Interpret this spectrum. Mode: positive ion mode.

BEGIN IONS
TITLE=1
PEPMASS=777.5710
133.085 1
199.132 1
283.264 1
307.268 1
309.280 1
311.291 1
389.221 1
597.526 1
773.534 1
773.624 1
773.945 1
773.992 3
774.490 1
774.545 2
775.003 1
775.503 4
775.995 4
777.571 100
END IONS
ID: Composition C40H82NaO12+; not identified further. This ion alone may not settle the call. Retention 8.2 min.
